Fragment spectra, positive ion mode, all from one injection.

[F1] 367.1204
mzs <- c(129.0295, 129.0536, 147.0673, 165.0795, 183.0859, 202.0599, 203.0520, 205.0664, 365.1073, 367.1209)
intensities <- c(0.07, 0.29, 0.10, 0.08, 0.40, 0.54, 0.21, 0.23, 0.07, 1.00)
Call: [M+Na]+ of C12H24O11; a weak lead is maltitol, OCC(O)C(O)C(OC1OC(CO)C(O)C(O)C1O)C(O)CO or something close to it. Estimated probability 0.62. Retention 0.4 min.
Peak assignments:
  183.0859 = C6H15O6+
  203.0520 = C6H12NaO6+
  367.1209 = C12H24NaO11+ (precursor)
Structure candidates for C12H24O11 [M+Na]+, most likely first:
  maltitol, OCC(O)C(O)C(OC1OC(CO)C(O)C(O)C1O)C(O)CO 62%
  none of these 38%

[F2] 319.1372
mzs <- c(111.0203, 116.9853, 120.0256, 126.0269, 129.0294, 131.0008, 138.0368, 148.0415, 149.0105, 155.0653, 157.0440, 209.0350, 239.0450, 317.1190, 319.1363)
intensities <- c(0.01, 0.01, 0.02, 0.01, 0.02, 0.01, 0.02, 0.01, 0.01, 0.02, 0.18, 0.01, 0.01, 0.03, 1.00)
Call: Ion formula C13H20N4NaO4+; adduct and structure open. Another ion of the same compound would help confirm this. Retention 0.5 min.

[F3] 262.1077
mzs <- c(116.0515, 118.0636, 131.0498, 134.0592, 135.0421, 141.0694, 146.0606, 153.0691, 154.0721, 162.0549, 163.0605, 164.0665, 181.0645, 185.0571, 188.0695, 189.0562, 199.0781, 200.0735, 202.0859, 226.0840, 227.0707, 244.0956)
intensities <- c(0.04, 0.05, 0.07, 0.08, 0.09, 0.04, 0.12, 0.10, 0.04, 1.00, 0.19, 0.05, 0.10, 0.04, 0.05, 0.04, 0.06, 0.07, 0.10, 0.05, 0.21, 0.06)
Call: Mass differences fit H2O + NH3 to 227.0707, C2H4O2 to 202.0859. Candidate ion formulas, none certain: C14H16NO4+ 0.94. The first would be C14H15NO4 as [M+H]+. If C14H16NO4+: fragments: 227.0707 C14H11O3+, 202.0859 C12H12NO2+, 181.0645 C13H9O+, 162.0549 C9H8NO2+, 153.0691 C12H9+, 146.0606 C9H8NO+, 134.0592 C8H8NO+, 131.0498 C9H7O+. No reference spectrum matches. Retention 0.5 min.

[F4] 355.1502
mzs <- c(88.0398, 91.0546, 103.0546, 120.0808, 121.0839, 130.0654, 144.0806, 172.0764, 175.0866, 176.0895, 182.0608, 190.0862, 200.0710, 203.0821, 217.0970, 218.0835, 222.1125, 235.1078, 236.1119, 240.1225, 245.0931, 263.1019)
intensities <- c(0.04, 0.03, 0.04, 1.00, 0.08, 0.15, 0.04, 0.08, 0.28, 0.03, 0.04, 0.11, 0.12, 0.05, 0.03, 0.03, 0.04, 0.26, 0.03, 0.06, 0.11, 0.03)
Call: Likely NC(CC(=O)O)C(=O)NC(Cc1ccccc1)C(=O)OCC(O)CO or a close isomer (C16H22N2O7, [M+H]+). Estimated probability 0.78. Retention 1.3 min.
Peak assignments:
  88.0398 = C3H6NO2+
  103.0546 = C8H7+
  120.0808 = C8H10N+
  130.0654 = C9H8N+
  144.0806 = C10H10N+
  172.0764 = C11H10NO+
  175.0866 = C10H11N2O+
  190.0862 = C11H12NO2+
  203.0821 = C11H11N2O2+
  235.1078 = C12H15N2O3+
  240.1225 = C12H18NO4+
  245.0931 = C13H13N2O3+
Structure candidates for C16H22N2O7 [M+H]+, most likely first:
  NC(CC(=O)O)C(=O)NC(Cc1ccccc1)C(=O)OCC(O)CO 78%
  none of these 22%

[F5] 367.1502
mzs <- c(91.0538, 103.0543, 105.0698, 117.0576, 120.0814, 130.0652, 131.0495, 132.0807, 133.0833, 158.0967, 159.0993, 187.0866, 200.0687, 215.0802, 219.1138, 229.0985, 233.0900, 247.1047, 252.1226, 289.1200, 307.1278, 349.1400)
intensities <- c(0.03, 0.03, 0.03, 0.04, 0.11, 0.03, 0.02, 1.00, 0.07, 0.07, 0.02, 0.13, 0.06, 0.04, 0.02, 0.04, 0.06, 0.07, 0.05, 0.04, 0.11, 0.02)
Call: Mass differences fit C6H12O6 to 187.0866. Candidate ion formulas, none certain: C17H23N2O7+ 0.81. The first would be C17H22N2O7 as [M+H]+. If C17H23N2O7+: fragments: 307.1278 C15H19N2O5+, 252.1226 C13H18NO4+, 187.0866 C11H11N2O+, 158.0967 C11H12N+, 132.0807 C9H10N+, 120.0814 C8H10N+. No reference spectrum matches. Retention 2.7 min.

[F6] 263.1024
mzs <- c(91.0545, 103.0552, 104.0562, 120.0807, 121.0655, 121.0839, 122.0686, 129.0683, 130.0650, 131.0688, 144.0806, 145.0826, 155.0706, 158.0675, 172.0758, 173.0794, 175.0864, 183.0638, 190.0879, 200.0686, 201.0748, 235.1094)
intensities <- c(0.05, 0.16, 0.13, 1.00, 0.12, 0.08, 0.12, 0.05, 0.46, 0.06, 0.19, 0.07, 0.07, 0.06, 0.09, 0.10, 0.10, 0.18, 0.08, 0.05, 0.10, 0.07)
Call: Best ion formula, uncertain: C13H15N2O4+. Class: Carboxylic acids and derivatives. Estimated probability 0.69. Retention 2.9 min.
Peak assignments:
  91.0545 = C7H7+
  103.0552 = C8H7+
  120.0807 = C8H10N+
  121.0655 = C8H9O+
  130.0650 = C9H8N+
  144.0806 = C10H10N+
  155.0706 = C8H11O3+
  172.0758 = C11H10NO+ (loss of C2H5NO3)
  175.0864 = C10H11N2O+ (loss of C3H4O3)
Structure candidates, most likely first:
  O=C(O)CC1NC(=O)C(Cc2ccccc2)NC1=O as [M+H]+ 26%
  Asp-Phe, NC(CC(=O)O)C(=O)NC(Cc1ccccc1)C(=O)O as [M+H-H2O]+ 7%
  none of these 67%

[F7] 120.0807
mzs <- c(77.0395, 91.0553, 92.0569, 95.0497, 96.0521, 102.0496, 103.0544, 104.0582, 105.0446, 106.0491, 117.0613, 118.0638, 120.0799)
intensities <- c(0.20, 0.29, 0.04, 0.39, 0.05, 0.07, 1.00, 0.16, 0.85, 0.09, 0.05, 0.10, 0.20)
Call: Ion formula C8H10N+; adduct and structure open. May be an in-source fragment. Retention 2.9 min.

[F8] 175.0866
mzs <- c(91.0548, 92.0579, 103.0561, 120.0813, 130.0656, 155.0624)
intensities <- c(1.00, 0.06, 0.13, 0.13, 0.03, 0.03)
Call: Ion C10H11N2O+, likely [M+H]+ of C10H10N2O; structure open. Estimated probability 0.82. Retention 2.9 min.
Peak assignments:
  91.0548 = C7H7+ (loss of C3H4N2O)
  120.0813 = C8H10N+ (loss of C2HNO)
Structure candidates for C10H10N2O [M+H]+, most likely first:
  N-(cyanomethyl)-2-phenylacetamide, N#CCNC(=O)Cc1ccccc1 26%
  none of these 74%

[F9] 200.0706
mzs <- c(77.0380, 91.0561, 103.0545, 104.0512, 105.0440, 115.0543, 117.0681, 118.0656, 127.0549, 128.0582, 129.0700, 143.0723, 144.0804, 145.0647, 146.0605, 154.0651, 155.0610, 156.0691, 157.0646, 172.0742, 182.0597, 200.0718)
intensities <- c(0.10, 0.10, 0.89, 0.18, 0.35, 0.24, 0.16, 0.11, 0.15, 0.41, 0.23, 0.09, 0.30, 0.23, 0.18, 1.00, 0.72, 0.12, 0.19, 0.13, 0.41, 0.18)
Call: [M+H]+ of C12H9NO2; best candidate, uncertain: 1-(2-phenylethenyl)pyrrole-2,5-dione, O=C1C=CC(=O)N1C=Cc1ccccc1. Estimated probability 0.56. Retention 2.9 min.
Peak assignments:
  77.0380 = C6H5+
  103.0545 = C8H7+ (loss of C4H3NO2)
  115.0543 = C9H7+ (loss of C3H3NO2)
  118.0656 = C8H8N+ (loss of C4H2O2)
  127.0549 = C10H7+ (loss of C2H3NO2)
  129.0700 = C10H9+ (loss of C2HNO2)
  144.0804 = C10H10N+ (loss of C2O2)
  145.0647 = C10H9O+ (loss of C2HNO)
  146.0605 = C9H8NO+ (loss of C3H2O)
  154.0651 = C11H8N+ (loss of CH2O2)
  182.0597 = C12H8NO+ (loss of H2O)
  200.0718 = C12H10NO2+ (precursor)
Structure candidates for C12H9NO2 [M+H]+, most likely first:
  1-(2-phenylethenyl)pyrrole-2,5-dione, O=C1C=CC(=O)N1C=Cc1ccccc1 56%
  1-(7-bicyclo[4.2.0]octa-1,3,5-trienyl)pyrrole-2,5-dione, O=C1C=CC(=O)N1C1Cc2ccccc21 10%
  none of these 34%

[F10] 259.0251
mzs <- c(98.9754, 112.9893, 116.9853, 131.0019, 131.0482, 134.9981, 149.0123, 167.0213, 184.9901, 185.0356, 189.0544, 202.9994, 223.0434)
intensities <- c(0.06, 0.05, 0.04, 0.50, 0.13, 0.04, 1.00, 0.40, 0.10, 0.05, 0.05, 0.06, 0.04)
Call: Likely metal adduct ion. Estimated probability 0.82. Retention 3.2 min.

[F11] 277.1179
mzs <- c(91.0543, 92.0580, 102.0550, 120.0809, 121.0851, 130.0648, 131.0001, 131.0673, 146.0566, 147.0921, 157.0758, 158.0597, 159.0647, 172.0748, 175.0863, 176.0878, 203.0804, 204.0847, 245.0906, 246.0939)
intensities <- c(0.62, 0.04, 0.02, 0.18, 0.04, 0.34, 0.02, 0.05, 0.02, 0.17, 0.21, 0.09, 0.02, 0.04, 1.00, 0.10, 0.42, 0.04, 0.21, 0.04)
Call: [M+H]+ of C14H16N2O4; a weak lead is methyl 2-[(2S,5S)-5-benzyl-3,6-dioxopiperazin-2-yl]acetate, COC(=O)CC1NC(=O)C(Cc2ccccc2)NC1=O or something close to it. Class: Carboxylic acids and derivatives. Estimated probability 0.57. Retention 3.5 min.
Peak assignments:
  91.0543 = C7H7+
  120.0809 = C8H10N+
  130.0648 = C9H8N+
  147.0921 = C9H11N2+
  157.0758 = C10H9N2+
  158.0597 = C10H8NO+
  175.0863 = C10H11N2O+
Structure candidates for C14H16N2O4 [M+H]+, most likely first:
  methyl 2-[(2S,5S)-5-benzyl-3,6-dioxopiperazin-2-yl]acetate, COC(=O)CC1NC(=O)C(Cc2ccccc2)NC1=O 57%
  none of these 43%

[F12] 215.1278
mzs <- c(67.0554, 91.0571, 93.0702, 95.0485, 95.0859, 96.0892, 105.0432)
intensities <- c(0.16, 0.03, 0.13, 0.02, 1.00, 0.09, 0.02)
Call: Ion C11H19O4+, likely [M+H]+ of C11H18O4; structure open. Estimated probability 0.86. Retention 4.0 min.
Peak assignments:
  93.0702 = C7H9+
  95.0859 = C7H11+
Structure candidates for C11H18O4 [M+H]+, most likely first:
  [2-(acetyloxymethyl)cyclopentyl]methyl acetate, CC(=O)OCC1CCCC1COC(C)=O 10%
  [1-(acetyloxymethyl)cyclopentyl]methyl acetate, CC(=O)OCC1(COC(C)=O)CCCC1 6%
  [(1R,2R)-2-acetyloxycycloheptyl] acetate, CC(=O)OC1CCCCCC1OC(C)=O 3%
  none of these 81%

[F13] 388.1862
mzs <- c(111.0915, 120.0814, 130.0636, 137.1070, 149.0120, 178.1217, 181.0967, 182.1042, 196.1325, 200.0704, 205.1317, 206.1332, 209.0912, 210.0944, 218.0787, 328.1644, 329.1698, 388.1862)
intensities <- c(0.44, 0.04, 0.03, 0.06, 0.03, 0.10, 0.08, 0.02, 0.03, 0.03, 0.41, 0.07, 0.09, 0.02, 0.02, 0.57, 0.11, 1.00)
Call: Mass differences fit C2H4O2 to 328.1644. Low-mass fragments fit 137.1070 C8H13N2+, 120.0814 C8H10N+, 111.0915 C6H11N2+. Formula: undetermined. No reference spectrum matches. Retention 4.1 min.

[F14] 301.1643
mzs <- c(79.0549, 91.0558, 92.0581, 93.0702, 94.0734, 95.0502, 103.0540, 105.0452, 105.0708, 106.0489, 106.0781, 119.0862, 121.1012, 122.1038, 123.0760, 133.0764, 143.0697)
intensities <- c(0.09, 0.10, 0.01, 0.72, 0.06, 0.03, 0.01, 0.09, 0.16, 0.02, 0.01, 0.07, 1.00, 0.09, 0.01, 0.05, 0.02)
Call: Ion C15H25O6+, likely [M+H]+ of C15H24O6; structure open. Estimated probability 0.87. Retention 4.6 min.
Peak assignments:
  79.0549 = C6H7+
  93.0702 = C7H9+
  105.0708 = C8H9+
  119.0862 = C9H11+
  121.1012 = C9H13+

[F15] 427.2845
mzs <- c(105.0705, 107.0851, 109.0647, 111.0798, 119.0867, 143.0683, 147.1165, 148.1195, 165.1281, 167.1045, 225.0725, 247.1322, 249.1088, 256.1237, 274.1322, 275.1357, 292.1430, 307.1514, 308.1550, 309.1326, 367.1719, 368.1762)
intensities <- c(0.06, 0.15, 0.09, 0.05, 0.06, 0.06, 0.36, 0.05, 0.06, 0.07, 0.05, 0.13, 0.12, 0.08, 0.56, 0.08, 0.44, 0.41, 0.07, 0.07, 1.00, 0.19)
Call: Low-mass fragments fit 165.1281 C11H17O+, 147.1165 C11H15+, 109.0647 C7H9O+, 107.0851 C8H11+, 105.0705 C8H9+. Formula: undetermined. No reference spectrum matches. Retention 5.0 min.

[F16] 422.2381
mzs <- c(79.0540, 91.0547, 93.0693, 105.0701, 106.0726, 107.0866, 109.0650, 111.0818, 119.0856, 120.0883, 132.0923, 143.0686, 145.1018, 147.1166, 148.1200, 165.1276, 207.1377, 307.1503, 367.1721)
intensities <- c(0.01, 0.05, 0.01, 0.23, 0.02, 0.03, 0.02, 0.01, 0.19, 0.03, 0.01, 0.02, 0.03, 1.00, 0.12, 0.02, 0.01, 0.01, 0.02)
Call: Ion C19H36NO9+, likely [M+NH4]+ of C19H32O9; structure open. Estimated probability 0.86. Retention 5.0 min.
Peak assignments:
  91.0547 = C7H7+
  105.0701 = C8H9+
  119.0856 = C9H11+
  147.1166 = C11H15+

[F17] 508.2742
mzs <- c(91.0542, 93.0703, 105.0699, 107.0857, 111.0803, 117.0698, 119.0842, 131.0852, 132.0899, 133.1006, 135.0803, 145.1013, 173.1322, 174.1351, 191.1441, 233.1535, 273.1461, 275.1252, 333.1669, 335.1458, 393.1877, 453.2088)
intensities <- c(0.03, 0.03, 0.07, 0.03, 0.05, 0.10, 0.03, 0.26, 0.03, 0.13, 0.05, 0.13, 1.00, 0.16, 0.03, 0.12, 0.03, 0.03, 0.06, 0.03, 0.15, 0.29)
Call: Low-mass fragments fit 173.1322 C13H17+, 145.1013 C11H13+, 131.0852 C10H11+, 117.0698 C9H9+, 111.0803 C7H11O+, 105.0699 C8H9+. Formula: undetermined. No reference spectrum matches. Retention 5.3 min.

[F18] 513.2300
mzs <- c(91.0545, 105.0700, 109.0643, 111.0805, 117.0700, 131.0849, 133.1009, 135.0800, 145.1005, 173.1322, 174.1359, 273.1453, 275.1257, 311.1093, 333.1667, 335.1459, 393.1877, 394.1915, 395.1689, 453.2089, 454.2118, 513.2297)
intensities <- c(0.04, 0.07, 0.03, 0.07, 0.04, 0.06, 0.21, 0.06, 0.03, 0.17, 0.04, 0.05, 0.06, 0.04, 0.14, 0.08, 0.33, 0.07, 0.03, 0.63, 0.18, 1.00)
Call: Best ion formula, uncertain: C23H38NaO11+. Estimated probability 0.59. Retention 5.3 min.
Peak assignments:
  91.0545 = C7H7+
  105.0700 = C8H9+
  109.0643 = C7H9O+
  111.0805 = C7H11O+
  117.0700 = C9H9+
  131.0849 = C10H11+
  133.1009 = C10H13+
  135.0800 = C9H11O+
  145.1005 = C11H13+
  173.1322 = C13H17+
  273.1453 = C15H22NaO3+
  275.1257 = C14H20NaO4+
  311.1093 = C13H20NaO7+
  333.1667 = C17H26NaO5+
  335.1459 = C16H24NaO6+
  393.1877 = C19H30NaO7+
  453.2089 = C21H34NaO9+ (loss of C2H4O2)
  513.2297 = C23H38NaO11+ (precursor)

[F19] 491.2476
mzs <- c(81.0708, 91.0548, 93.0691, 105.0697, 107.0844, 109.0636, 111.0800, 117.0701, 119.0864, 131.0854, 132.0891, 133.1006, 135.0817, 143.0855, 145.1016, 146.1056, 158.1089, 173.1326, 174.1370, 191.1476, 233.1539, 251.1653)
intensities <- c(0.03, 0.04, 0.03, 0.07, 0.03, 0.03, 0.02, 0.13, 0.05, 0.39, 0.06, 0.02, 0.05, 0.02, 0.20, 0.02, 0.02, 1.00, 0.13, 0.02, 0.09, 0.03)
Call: Low-mass fragments fit 173.1326 C13H17+, 145.1016 C11H13+, 131.0854 C10H11+, 117.0701 C9H9+, 105.0697 C8H9+. Formula: undetermined. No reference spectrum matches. Retention 5.4 min.

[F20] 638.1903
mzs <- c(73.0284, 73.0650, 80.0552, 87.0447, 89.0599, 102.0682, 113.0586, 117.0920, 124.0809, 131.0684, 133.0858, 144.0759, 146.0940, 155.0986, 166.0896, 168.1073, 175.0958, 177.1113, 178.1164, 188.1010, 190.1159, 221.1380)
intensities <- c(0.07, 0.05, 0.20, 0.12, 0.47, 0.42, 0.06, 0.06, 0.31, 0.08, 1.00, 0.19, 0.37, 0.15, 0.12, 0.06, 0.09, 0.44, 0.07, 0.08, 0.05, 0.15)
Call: Low-mass fragments fit 133.0858 C6H13O3+, 89.0599 C4H9O2+, 87.0447 C4H7O2+, 73.0284 C3H5O2+. Often a marker: 133.0858 (polyethylene glycol unit), 89.0599 (polyethylene glycol unit); isomers are possible. Formula: undetermined. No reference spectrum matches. Retention 5.4 min.

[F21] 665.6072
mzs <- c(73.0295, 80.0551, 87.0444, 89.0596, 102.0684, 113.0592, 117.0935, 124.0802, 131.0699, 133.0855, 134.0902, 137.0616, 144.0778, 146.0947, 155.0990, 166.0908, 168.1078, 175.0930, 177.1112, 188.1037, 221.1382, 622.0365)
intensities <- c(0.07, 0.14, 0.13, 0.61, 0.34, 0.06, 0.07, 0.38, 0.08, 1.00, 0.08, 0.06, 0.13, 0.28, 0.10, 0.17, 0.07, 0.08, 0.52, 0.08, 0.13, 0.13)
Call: Low-mass fragments fit 89.0596 C4H9O2+, 87.0444 C4H7O2+. Often a marker: 89.0596 (polyethylene glycol unit); isomers are possible. Formula: undetermined. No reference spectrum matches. Retention 5.4 min.

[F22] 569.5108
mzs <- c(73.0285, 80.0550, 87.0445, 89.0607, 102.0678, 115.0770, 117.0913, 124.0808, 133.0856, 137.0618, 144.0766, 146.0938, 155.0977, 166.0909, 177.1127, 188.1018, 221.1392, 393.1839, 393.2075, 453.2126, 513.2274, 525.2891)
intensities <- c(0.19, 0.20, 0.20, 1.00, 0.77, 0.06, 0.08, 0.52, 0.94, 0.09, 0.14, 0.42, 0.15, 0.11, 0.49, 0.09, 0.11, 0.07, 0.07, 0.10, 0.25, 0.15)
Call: Low-mass fragments fit 144.0766 C5H10N3O2+, 117.0913 C6H13O2+, 87.0445 C4H7O2+, 73.0285 C3H5O2+. Formula: undetermined. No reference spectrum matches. Retention 5.4 min.

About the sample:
Source given for the study: food metagenome
Acquired on: maXis
Study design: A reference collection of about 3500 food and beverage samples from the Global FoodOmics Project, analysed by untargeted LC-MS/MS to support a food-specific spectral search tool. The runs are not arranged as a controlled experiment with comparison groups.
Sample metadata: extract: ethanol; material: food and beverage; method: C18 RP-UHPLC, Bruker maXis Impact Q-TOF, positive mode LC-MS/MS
Title: Global Foodomics dataset 3500
Repository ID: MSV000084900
